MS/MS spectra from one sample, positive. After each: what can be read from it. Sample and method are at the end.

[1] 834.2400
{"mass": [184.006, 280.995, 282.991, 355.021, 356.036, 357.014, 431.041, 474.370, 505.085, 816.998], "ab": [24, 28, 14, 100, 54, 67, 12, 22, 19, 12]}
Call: Reads as siloxane background ion. A better scan would help confirm this. Estimated probability 0.80. Retention 58.1 min.

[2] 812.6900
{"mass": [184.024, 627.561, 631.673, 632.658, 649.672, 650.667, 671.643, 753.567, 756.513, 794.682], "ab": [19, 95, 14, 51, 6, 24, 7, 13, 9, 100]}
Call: Tentative composition C48H94NO8+. A better scan would help confirm this. Retention 58.1 min.

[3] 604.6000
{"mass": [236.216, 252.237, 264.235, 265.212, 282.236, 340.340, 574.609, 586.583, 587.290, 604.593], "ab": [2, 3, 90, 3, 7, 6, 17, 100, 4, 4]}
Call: Reads as inorganic or metal-containing ion. A better scan would help confirm this. Estimated probability 0.78. Retention 58.1 min.

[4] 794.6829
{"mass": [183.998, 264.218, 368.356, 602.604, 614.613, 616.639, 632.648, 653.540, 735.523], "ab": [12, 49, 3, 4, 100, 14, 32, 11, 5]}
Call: Ion formula C48H92NO7+; adduct and structure open. A better scan would help confirm this. Retention 58.2 min.

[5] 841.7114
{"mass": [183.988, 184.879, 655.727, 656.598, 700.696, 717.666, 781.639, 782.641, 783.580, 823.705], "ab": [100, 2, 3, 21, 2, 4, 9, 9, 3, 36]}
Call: Tentative composition C49H98N2O6P+. Retention 58.2 min.

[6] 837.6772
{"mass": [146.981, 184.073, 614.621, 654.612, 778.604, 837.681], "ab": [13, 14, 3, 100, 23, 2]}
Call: Likely the lipid SM 42:1;O2 (C47H95N2O6P, [M+Na]+). Estimated probability 0.81. Retention 58.3 min.
Annotated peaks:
146.981: C2H5NaO4P+
654.612: C42H81NNaO2+
778.604: C44H86NNaO6P+ (loss of C3H9N)
837.681: C47H95N2NaO6P+ precursor

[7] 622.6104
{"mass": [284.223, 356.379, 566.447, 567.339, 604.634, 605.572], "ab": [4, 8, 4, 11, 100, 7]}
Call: Ion formula C40H80NO3+; adduct and structure open. A better scan would help confirm this. Much of the strong signal is not assigned to this ion. Retention 58.3 min.

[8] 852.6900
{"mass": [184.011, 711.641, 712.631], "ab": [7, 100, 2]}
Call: Tentative composition C48H95NNaO9+. Another ion of the same compound would help confirm this. Retention 58.3 min.

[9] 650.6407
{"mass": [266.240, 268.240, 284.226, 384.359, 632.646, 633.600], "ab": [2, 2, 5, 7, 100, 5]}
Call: Tentative composition C42H84NO3+. A better scan would help confirm this. Much of the strong signal is not assigned to this ion. Retention 58.4 min.

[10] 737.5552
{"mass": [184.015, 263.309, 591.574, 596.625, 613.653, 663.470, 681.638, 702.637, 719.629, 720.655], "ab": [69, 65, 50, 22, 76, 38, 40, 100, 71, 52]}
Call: Tentative composition C42H78N2O6P+. A better scan would help confirm this. Much of the strong signal is not assigned to this ion. Retention 58.5 min.

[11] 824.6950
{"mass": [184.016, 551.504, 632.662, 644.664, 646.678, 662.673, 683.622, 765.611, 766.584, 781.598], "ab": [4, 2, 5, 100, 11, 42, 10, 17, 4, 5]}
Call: Tentative composition C49H94NO8+. A better scan would help confirm this. Retention 58.7 min.

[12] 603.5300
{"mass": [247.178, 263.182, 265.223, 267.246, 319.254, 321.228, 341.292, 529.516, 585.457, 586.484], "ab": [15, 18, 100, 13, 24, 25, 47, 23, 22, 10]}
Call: Ion formula C39H71O4+; adduct and structure open. A better scan would help confirm this. Retention 58.7 min.

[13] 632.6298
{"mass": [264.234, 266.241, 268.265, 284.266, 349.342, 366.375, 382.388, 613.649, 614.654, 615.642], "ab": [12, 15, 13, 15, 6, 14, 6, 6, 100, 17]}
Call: Ion formula C42H82NO2+; adduct and structure open. A better scan would help confirm this. Retention 58.8 min.

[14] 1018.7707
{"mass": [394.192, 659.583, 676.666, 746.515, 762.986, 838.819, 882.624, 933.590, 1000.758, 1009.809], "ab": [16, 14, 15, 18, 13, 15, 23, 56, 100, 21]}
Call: Tentative composition C56H108NO14+. Retention 58.9 min.

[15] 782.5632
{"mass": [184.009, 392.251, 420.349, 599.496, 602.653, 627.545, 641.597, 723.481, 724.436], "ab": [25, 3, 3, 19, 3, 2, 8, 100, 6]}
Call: Tentative composition C42H82NNaO8P+. Retention 58.9 min.

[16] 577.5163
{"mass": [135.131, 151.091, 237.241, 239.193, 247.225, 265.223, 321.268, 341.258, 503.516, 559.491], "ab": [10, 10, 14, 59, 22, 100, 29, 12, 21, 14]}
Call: Losses from the precursor: C2H2O3 to 503.516. Retention 58.9 min.

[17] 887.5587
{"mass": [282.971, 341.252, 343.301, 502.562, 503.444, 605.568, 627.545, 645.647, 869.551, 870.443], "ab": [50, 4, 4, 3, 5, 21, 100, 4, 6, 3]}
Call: Tentatively the lipid PI 38:4 (C47H83O13P, [M+H]+). A better scan would help confirm this. Estimated probability 0.67. Retention 59.1 min.
Annotated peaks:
503.444: C33H59O3+
869.551: C47H82O12P+ (loss of H2O)

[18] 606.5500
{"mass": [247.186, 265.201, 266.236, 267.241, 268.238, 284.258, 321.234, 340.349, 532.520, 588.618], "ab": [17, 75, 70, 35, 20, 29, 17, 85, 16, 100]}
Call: Ion formula C39H73O4+; adduct and structure open. The selected precursor is its M+1 isotope peak. Retention 59.1 min.

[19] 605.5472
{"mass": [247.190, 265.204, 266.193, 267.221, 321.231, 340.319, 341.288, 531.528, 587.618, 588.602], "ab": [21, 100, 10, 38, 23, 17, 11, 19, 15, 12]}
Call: Ion formula C39H73O4+; adduct and structure open. A better scan would help confirm this. Retention 59.1 min.

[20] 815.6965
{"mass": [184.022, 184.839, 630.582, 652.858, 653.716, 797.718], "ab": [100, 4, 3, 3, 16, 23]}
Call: Tentative composition C47H96N2O6P+. A better scan would help confirm this. Retention 59.3 min.

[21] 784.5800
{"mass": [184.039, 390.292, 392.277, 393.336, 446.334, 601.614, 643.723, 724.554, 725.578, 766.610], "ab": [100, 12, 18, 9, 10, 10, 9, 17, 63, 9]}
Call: Tentatively the lipid PC 36:3 (C44H82NO8P, [M+H]+). Estimated probability 0.58. Retention 59.3 min.
Annotated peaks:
184.039: C11H6NO2+
392.277: C23H38NO4+
393.336: C25H45O3+

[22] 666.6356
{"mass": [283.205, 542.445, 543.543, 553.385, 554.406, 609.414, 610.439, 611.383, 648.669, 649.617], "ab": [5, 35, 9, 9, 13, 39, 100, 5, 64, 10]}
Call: Tentative composition C42H84NO4+. Much of the strong signal is not assigned to this ion. Retention 59.4 min.

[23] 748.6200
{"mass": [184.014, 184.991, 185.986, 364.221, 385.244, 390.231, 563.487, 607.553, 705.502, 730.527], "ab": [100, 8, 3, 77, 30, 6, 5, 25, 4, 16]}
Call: Tentative composition C42H87NO7P+. A better scan would help confirm this. Retention 59.4 min.

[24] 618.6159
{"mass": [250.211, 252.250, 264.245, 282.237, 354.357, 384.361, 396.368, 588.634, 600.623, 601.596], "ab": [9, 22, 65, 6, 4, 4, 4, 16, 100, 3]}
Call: Tentative composition C41H80NO2+. A better scan would help confirm this. Much of the strong signal is not assigned to this ion. Retention 59.6 min.

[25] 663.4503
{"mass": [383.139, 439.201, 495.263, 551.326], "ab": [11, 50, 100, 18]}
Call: Likely Tris(2,4-di-tert-butylphenyl)phosphate, CC(C)(C)c1ccc(OP(=O)(Oc2ccc(C(C)(C)C)cc2C(C)(C)C)Oc2ccc(C(C)(C)C)cc2C(C)(C)C)c(C(C)(C)C)c1 or a close isomer (C42H63O4P, [M+H]+). Likely class: Organic phosphoric acids and derivatives. Estimated probability 0.83. Retention 59.7 min.
Annotated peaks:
383.139: C22H24O4P+
439.201: C26H32O4P+
495.263: C30H40O4P+
551.326: C34H48O4P+
Ranked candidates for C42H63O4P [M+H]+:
Tris(2,4-di-tert-butylphenyl)phosphate, CC(C)(C)c1ccc(OP(=O)(Oc2ccc(C(C)(C)C)cc2C(C)(C)C)Oc2ccc(C(C)(C)C)cc2C(C)(C)C)c(C(C)(C)C)c1 (0.43)
tris(3,5-ditert-butylphenyl) phosphate, CC(C)(C)c1cc(OP(=O)(Oc2cc(C(C)(C)C)cc(C(C)(C)C)c2)Oc2cc(C(C)(C)C)cc(C(C)(C)C)c2)cc(C(C)(C)C)c1 (0.03)
not listed (0.54)

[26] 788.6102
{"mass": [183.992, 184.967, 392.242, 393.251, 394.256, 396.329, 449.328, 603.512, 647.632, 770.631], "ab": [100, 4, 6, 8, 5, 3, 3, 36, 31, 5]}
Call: Tentative composition C44H87NO8P+. Likely class: Glycerophospholipids. A better scan would help confirm this. Estimated probability 0.69. Retention 59.9 min.
Annotated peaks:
183.992: C7H5O4P+•
392.242: C22H34NO5+
394.256: C22H36NO5+
647.632: C43H83O3+

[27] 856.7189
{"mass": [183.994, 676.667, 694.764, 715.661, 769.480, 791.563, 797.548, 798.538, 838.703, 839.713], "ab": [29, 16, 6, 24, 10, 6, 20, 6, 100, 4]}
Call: Tentative composition C50H98NO9+. Retention 59.9 min.

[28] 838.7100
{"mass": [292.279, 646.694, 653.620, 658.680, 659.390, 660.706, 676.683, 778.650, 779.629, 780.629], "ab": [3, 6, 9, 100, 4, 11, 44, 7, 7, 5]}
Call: Tentative composition C50H96NO8+. Likely class: Sphingolipids. A better scan would help confirm this. Estimated probability 0.81. Retention 59.9 min.
Annotated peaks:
658.680: C45H88NO+
676.683: C49H88+•
778.650: C47H88NO7+ (loss of C3H8O)
780.629: C46H86NO8+ (loss of C4H10)

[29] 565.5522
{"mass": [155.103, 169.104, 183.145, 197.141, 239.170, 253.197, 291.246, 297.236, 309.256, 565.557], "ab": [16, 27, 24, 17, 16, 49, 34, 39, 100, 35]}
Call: Tentative composition C37H73O3+. Another ion of the same compound would help confirm this. Much of the strong signal is not assigned to this ion. Retention 60.0 min.

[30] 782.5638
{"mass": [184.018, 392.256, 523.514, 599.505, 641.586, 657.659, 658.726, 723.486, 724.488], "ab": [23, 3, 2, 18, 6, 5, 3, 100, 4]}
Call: Tentative composition C42H82NNaO8P+. Retention 60.0 min.

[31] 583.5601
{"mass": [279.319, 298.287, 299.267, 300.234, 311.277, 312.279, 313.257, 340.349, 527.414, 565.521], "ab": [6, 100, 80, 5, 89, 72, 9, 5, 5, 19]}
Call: Tentative composition C37H75O4+. A better scan would help confirm this. Retention 60.0 min.

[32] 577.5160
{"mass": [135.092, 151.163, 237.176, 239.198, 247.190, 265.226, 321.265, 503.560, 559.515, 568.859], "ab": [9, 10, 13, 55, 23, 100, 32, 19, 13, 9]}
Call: Ion formula C37H69O4+; adduct and structure open. A better scan would help confirm this. Retention 60.0 min.

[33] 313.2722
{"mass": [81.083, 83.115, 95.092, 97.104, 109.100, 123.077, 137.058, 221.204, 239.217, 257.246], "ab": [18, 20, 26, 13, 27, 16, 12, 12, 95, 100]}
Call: Tentative composition C19H37O3+. Much of the strong signal is not assigned to this ion. Retention 60.1 min.

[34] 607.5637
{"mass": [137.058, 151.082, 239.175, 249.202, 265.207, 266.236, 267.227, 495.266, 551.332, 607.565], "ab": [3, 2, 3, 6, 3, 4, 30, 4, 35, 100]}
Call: Ion formula C39H75O4+; adduct and structure open. A better scan would help confirm this. Retention 60.2 min.

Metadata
Organism or sample type: Homo sapiens
MS platform: LTQ Orbitrap Velos
Preparation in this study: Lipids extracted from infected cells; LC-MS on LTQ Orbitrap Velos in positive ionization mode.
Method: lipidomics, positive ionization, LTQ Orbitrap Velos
Treatment: icSARS-CoV infection
Time: 0 h post-infection
Material: cells
Strain: 2B4
Dose: MOI 5
Study: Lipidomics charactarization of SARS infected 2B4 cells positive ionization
Tags: proteomics
